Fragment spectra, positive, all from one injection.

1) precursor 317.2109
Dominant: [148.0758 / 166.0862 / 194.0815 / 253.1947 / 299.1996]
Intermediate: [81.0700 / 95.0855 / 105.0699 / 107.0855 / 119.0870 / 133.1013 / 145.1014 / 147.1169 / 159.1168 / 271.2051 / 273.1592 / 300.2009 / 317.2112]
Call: Precursor loses H2O to 299.1996, CH2O2 to 271.2051, CH2O2 + H2O to 253.1947. Small ions: 159.1168 C12H15+, 147.1169 C11H15+, 145.1014 C11H13+, 133.1013 C10H13+, 107.0855 C8H11+, 105.0699 C8H9+, 95.0855 C7H11+, 81.0700 C6H9+. Formula: undetermined. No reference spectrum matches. RT 2.8 min.

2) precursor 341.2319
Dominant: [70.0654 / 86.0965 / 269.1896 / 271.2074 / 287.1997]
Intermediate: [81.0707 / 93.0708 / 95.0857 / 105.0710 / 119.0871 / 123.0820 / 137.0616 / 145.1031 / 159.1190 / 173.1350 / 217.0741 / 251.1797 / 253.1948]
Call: Precursor loses 3 H2O to 287.1997. Small ions: 105.0710 C8H9+, 95.0857 C7H11+, 93.0708 C7H9+, 86.0965 C5H12N+, 81.0707 C6H9+, 70.0654 C4H8N+. Often a marker: 86.0965 (leucine or isoleucine immonium), 70.0654 (proline immonium); isomers are possible. Formula: undetermined. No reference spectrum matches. RT 2.8 min.

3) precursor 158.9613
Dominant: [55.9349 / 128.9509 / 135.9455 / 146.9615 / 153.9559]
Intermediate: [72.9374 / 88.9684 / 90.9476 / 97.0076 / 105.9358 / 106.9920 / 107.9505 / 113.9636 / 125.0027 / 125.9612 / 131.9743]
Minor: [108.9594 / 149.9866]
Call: Likely inorganic or metal-containing ion. Confidence 0.80. RT 2.8 min.

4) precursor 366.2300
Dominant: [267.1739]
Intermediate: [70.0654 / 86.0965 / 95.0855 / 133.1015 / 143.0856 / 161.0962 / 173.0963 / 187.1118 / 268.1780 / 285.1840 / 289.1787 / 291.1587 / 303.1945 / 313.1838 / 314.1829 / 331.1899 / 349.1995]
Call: Small ions: 143.0856 C11H11+, 133.1015 C10H13+, 95.0855 C7H11+, 86.0965 C5H12N+, 70.0654 C4H8N+. Formula: undetermined. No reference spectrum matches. RT 2.9 min.

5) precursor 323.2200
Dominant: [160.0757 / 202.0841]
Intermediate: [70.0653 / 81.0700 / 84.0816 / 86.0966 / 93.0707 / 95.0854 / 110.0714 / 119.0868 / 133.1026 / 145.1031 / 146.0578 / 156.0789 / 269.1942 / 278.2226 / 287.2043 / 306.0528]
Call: Small ions: 119.0868 C9H11+, 95.0854 C7H11+, 93.0707 C7H9+, 86.0966 C5H12N+, 84.0816 C5H10N+, 81.0700 C6H9+, 70.0653 C4H8N+. Often a marker: 86.0966 (leucine or isoleucine immonium), 70.0653 (proline immonium); isomers are possible. Formula: undetermined. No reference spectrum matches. RT 2.8 min.

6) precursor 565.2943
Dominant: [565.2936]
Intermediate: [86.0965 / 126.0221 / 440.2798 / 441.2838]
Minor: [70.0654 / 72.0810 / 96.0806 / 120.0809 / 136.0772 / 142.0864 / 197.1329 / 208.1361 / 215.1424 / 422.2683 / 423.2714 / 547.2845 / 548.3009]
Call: Precursor loses H2O to 547.2845. Small ions: 120.0809 C8H10N+, 96.0806 C6H10N+, 86.0965 C5H12N+, 72.0810 C4H10N+, 70.0654 C4H8N+. Often a marker: 120.0809 (phenylalanine immonium), 86.0965 (leucine or isoleucine immonium), 70.0654 (proline immonium); isomers are possible. Formula: undetermined. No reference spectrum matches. RT 2.9 min.

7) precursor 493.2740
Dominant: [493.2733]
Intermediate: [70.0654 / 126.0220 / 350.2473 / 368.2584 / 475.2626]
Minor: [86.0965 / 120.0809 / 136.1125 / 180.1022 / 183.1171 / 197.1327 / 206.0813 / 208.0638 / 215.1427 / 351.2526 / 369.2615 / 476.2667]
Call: Precursor loses H2O to 475.2626. Small ions: 136.1125 C9H14N+, 120.0809 C8H10N+, 86.0965 C5H12N+, 70.0654 C4H8N+. Often a marker: 120.0809 (phenylalanine immonium), 86.0965 (leucine or isoleucine immonium), 70.0654 (proline immonium); isomers are possible. Ranked ion formulas (unconfirmed): C26H41N2O5S+ (score 0.37, explains 100%). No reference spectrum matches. RT 2.9 min.

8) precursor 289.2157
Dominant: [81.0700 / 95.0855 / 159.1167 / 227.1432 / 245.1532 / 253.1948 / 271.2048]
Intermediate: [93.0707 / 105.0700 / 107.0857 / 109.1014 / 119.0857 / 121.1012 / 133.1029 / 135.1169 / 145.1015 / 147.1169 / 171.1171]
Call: Precursor loses H2O to 271.2048, 2 H2O to 253.1948. Small ions: 171.1171 C13H15+, 159.1167 C12H15+, 147.1169 C11H15+, 145.1015 C11H13+, 135.1169 C10H15+, 121.1012 C9H13+, 119.0857 C9H11+, 109.1014 C8H13+, 107.0857 C8H11+, 105.0700 C8H9+, 95.0855 C7H11+, 93.0707 C7H9+, 81.0700 C6H9+. Formula: undetermined. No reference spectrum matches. RT 2.8 min.

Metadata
Sample origin: Mus musculus
Instrument: Q Exactive
Time: age 15 weeks
Treatment: air (control)
Health: healthy
Material: feces
Method: RPLC positive mode Q Exactive
Medium: high-fat diet
Genotype: Ldlr knockout
Dataset: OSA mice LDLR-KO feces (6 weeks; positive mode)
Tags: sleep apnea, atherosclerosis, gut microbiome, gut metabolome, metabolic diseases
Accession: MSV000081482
